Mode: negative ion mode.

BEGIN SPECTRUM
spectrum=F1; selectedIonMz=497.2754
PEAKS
59.0137 <67>[C2H3O2-] 61.9882 <5> 71.0137 <52>[C3H3O2-] 73.0294 <15>[C3H5O2-] 83.0138 <9>[C4H3O2-] 85.0295 <25>[C4H5O2-]
89.0242 <11>[C3H5O3-] 95.0137 <7>[C5H3O2-] 101.0243 <26>[C4H5O3-] 113.0244 <29>[C5H5O3-] 211.1335 <6> 275.2012 <23>
293.2115 <15> 437.2536 <81> 438.2575 <8> 455.2643 <86> 456.2689 <8> 497.2754 <100>[C26H41O9- (precursor)]
END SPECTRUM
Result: The ion is C26H41O9-. Confidence 0.98. Collision energy 27.5.

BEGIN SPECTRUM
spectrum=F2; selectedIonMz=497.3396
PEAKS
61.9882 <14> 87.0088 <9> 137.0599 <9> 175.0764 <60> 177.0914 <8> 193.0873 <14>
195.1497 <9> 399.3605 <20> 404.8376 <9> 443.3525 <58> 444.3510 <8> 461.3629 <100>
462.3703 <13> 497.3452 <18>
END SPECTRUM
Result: Mass differences fit HCl to 461.3629. By mass alone: 87.0088 C3H3O3-. Collision energy 27.5.

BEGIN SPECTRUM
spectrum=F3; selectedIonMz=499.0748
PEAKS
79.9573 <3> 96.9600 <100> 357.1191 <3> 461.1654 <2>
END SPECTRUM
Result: Reads as inorganic or metal-containing ion. Confidence 0.80. Collision energy 27.5.

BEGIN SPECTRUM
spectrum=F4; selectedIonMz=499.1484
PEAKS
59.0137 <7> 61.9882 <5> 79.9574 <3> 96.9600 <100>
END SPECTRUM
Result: Tentative formulas, best first: C24H27N4O4S2- (88% of fragment height). By mass alone: 59.0137 C2H3O2-. Collision energy 27.5.

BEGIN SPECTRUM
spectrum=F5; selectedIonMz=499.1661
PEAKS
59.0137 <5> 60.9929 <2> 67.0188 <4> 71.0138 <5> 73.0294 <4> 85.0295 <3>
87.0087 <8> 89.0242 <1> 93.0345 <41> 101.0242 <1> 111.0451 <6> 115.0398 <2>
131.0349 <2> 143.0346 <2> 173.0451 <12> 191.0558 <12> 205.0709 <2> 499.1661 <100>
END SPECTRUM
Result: Tentative formulas, best first: C24H27N4O6S- (97% of fragment height). By mass alone: 111.0451 C6H7O2-, 93.0345 C6H5O-, 87.0087 C3H3O3-, 85.0295 C4H5O2-, 73.0294 C3H5O2-, 71.0138 C3H3O2-, 67.0188 C4H3O-, 59.0137 C2H3O2-. Commonly read as 93.0345 (phenolate), though other structures fit. Collision energy 27.5.

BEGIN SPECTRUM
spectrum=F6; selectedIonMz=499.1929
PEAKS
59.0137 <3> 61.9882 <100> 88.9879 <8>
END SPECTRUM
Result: Tentative formulas, best first: C22H31N2O11- (94% of fragment height). Collision energy 27.5.

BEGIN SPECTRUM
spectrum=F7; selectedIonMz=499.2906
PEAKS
59.0137 <32>[C2H3O2-] 61.9883 <14> 71.0137 <19>[C3H3O2-] 75.0087 <8>[C2H3O3-] 85.0295 <8>[C4H5O2-] 113.0245 <16>[C5H5O3-]
277.2175 <100>[C18H29O2-] 319.2281 <29>[C20H31O3- loss of C6H12O6] 349.2373 <8> 453.3376 <31> 455.3527 <22>
END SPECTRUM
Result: Best ion formula, uncertain: C26H43O9-. Confidence 0.54. Collision energy 27.5.

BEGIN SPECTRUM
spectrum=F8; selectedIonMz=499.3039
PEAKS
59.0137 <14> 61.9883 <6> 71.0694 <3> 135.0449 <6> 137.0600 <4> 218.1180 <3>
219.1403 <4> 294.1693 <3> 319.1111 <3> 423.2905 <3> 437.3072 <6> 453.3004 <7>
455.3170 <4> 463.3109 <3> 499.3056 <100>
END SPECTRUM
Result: Mass differences fit CH2O2 to 453.3004. By mass alone: 59.0137 C2H3O2-. Collision energy 27.5.

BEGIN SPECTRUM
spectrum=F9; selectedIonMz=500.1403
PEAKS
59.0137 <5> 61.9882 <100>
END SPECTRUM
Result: Tentative formulas, best first: C21H26NO13- (100% of fragment height). By mass alone: 59.0137 C2H3O2-. Collision energy 27.5.

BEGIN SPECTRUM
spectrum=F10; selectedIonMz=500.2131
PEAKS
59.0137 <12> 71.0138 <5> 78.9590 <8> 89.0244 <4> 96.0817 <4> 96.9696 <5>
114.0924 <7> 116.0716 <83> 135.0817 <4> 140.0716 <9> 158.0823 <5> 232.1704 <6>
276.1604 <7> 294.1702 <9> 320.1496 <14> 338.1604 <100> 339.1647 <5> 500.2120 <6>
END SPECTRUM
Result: Mass differences fit C6H10O5 to 338.1604, C6H12O6 to 320.1496. By mass alone: 140.0716 C7H10NO2-, 116.0716 C5H10NO2-, 114.0924 C6H12NO-, 59.0137 C2H3O2-. Collision energy 27.5.

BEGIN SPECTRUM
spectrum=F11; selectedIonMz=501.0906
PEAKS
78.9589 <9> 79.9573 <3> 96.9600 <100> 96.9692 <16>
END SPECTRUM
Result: Reads as inorganic or metal-containing ion. Confidence 0.80. Collision energy 27.5.

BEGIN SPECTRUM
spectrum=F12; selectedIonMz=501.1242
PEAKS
59.0137 <2>[C2H3O2-] 93.0343 <3>[C6H5O-] 96.9600 <14> 97.0293 <3>[C5H5O2-] 108.0217 <2> 120.0215 <4>
121.0297 <5>[C7H5O2-] 137.0243 <23>[C7H5O3-] 163.0034 <5> 164.0114 <32> 165.0191 <57>[C8H5O4-] 179.0344 <2>
191.0556 <5>[C7H11O6-] 192.0062 <46> 193.0139 <55>[C9H5O5-] 194.0178 <2> 207.0297 <4>[C10H7O5-] 501.1242 <100>[C21H25O14- (precursor)]
END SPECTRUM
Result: Best ion formula, uncertain: C21H25O14-. Confidence 0.58. Collision energy 27.5.
Ranked candidates for C21H26O14 [M-H]-: CC1OC(OCC2OC(Oc3coc4cc(O)cc(O)c4c3=O)C(O)C(O)C2O)C(O)C(O)C1O (0.21); something else (0.79)

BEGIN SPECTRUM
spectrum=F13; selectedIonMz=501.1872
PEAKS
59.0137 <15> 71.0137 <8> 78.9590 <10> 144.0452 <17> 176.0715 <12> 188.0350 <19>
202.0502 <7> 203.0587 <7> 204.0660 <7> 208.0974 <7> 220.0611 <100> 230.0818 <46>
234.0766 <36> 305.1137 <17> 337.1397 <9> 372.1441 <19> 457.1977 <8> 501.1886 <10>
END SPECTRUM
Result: Mass differences fit C5H7NO3 to 372.1441. By mass alone: 71.0137 C3H3O2-, 59.0137 C2H3O2-. Collision energy 27.5.

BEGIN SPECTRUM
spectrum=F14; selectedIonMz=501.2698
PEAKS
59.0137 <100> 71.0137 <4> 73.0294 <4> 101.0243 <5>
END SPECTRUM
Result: Tentative formulas, best first: C25H41O10- (88% of fragment height). The first would be C25H42O10 as [M-H]-. If C25H41O10-: assigned ions: 101.0243 C4H5O3-, 73.0294 C3H5O2-, 59.0137 C2H3O2-. Collision energy 27.5.

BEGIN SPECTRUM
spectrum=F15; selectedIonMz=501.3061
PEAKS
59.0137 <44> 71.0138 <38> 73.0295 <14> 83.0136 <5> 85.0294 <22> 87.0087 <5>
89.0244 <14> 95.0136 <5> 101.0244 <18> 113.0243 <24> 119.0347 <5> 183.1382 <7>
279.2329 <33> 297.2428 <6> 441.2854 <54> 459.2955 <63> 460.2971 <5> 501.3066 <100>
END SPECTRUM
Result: Mass differences fit C2H2O to 459.2955, C2H4O2 to 441.2854. By mass alone: 113.0243 C5H5O3-, 101.0244 C4H5O3-, 95.0136 C5H3O2-, 89.0244 C3H5O3-, 87.0087 C3H3O3-, 85.0294 C4H5O2-, 83.0136 C4H3O2-, 73.0295 C3H5O2-, 71.0138 C3H3O2-, 59.0137 C2H3O2-. Commonly read as 113.0243 (hexuronic acid or hexose fragment), 89.0244 (lactate), though other structures fit. Collision energy 27.5.

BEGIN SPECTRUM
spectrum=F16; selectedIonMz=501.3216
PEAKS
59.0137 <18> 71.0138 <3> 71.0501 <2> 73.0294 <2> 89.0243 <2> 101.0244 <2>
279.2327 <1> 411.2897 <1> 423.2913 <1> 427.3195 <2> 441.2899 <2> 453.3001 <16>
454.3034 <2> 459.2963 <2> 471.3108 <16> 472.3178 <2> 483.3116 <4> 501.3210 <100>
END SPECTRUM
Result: Best ion formula, uncertain: C30H45O6-. Collision energy 27.5.

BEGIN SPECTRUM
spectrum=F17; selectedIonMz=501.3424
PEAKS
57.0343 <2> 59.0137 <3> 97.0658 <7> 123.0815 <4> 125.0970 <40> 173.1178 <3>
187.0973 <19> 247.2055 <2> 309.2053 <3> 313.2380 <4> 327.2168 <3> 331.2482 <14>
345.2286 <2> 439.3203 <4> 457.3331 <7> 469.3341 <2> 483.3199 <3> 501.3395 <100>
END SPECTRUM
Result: By mass alone: 125.0970 C8H13O-, 123.0815 C8H11O-, 97.0658 C6H9O-, 59.0137 C2H3O2-, 57.0343 C3H5O-. Collision energy 27.5.

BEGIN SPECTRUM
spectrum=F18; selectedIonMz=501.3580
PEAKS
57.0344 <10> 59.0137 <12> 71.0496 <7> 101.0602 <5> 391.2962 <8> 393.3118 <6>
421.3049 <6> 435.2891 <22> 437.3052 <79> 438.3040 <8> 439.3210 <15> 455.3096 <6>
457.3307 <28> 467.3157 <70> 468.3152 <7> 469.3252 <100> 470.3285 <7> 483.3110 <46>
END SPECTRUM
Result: Best ion formula, uncertain: C31H49O5-. Collision energy 27.5.

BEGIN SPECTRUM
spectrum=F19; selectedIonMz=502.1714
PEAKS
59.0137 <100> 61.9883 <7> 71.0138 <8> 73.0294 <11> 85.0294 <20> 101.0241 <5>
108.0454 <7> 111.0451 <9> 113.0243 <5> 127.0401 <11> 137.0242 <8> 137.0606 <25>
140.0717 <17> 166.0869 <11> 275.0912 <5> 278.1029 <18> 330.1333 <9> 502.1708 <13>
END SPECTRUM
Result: By mass alone: 140.0717 C7H10NO2-, 127.0401 C6H7O3-, 111.0451 C6H7O2-, 108.0454 C6H6NO-, 101.0241 C4H5O3-, 85.0294 C4H5O2-, 73.0294 C3H5O2-, 71.0138 C3H3O2-, 59.0137 C2H3O2-. Collision energy 27.5.

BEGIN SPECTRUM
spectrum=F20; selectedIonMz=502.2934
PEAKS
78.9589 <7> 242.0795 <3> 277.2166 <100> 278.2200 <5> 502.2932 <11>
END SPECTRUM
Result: Likely formula C25H46NO7P ([M-H]-, ion C25H45NO7P-). Collision energy 27.5.

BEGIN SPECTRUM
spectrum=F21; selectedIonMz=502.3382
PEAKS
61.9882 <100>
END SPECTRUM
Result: Tentative formulas, best first: C26H48NO8- (67% of fragment height). Collision energy 27.5.

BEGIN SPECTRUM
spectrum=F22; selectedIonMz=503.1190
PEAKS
59.0137 <7>[C2H3O2-] 71.0137 <5>[C3H3O2-] 78.9589 <5> 89.0244 <7>[C3H5O3-] 101.0243 <4> 113.0244 <2>
133.0294 <7>[C8H5O2-] 134.0374 <3> 135.0451 <85>[C8H7O2-] 136.0483 <2> 149.0453 <5>[C5H9O5-] 161.0242 <23>[C9H5O3-]
179.0347 <100>[C9H7O4-] 180.0382 <3> 203.0347 <7>[C11H7O4-] 323.0766 <15> 341.0860 <4> 503.1162 <12>[C24H23O12- (precursor)]
END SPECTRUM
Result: [M-H]- of C24H24O12; a weak lead is O=C(C=Cc1ccc(O)c(O)c1)OC1OC(CO)C(O)C(O)C1OC(=O)C=Cc1ccc(O)c(O)c1 or something close to it. Likely class: Cinnamic acids and derivatives. Confidence 0.53. Collision energy 27.5.
Ranked candidates for C24H24O12 [M-H]-: O=C(C=Cc1ccc(O)c(O)c1)OC1OC(CO)C(O)C(O)C1OC(=O)C=Cc1ccc(O)c(O)c1 (0.06); O=C(C=Cc1ccc(O)c(O)c1)OC1OC(CO)C(O)C(OC(=O)C=Cc2ccc(O)c(O)c2)C1O (0.04); something else (0.90)

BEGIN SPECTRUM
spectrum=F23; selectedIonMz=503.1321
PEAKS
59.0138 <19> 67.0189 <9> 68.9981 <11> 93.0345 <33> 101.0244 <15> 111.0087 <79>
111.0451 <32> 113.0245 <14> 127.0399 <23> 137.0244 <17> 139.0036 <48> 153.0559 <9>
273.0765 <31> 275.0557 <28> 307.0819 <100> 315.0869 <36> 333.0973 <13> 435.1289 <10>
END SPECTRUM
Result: By mass alone: 153.0559 C8H9O3-, 137.0244 C7H5O3-, 127.0399 C6H7O3-, 113.0245 C5H5O3-, 111.0451 C6H7O2-, 111.0087 C5H3O3-, 101.0244 C4H5O3-, 93.0345 C6H5O-, 67.0189 C4H3O-, 59.0138 C2H3O2-. Commonly read as 137.0244 (hydroxybenzoate), 93.0345 (phenolate), though other structures fit. Collision energy 27.5.

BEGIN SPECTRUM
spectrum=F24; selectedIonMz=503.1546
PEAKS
59.0137 <4> 71.0138 <2> 117.0346 <3> 119.0501 <5>[C8H7O-] 132.0216 <2> 133.0294 <38>[C8H5O2-]
135.0451 <9>[C8H7O2-] 145.0294 <9>[C9H5O2-] 161.0242 <100>[C9H5O3-] 162.0277 <3> 163.0399 <4> 179.0347 <5>[C9H7O4-]
503.1551 <62>[C25H27O11- (precursor)]
END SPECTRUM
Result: [M-H]- of C25H28O11; a weak lead is Khainaoside c, COc1cc(C=CCO)ccc1OC1OC(COC(=O)C=Cc2ccc(O)c(O)c2)C(O)C(O)C1O or something close to it. Likely class: Organooxygen compounds. Confidence 0.51. Collision energy 27.5.

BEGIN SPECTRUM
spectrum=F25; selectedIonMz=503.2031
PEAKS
59.0137 <4>[C2H3O2-] 71.0138 <4> 72.0090 <6>[C2H2NO2-] 74.0246 <8>[C2H4NO2-] 89.0244 <3> 101.0243 <2>
113.0245 <2> 116.0505 <32>[C8H6N-] 133.0294 <5>[C8H5O2-] 135.0451 <8>[C8H7O2-] 142.0661 <8>[C10H8N-] 159.0926 <6>[C10H11N2-]
161.0242 <22>[C9H5O3-] 179.0348 <11>[C9H7O4-] 203.0823 <100>[C11H11N2O2-] 204.0858 <4>
END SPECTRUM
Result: Best ion formula, uncertain: C25H31N2O9-. Confidence 0.51. Collision energy 27.5.

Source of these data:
Organism listed for the study: Osmanthus fragrans
Instrument: Q Exactive
Dataset: Reference metabolome of Osmanthus fragrans, several tissues, redundant spectra removed
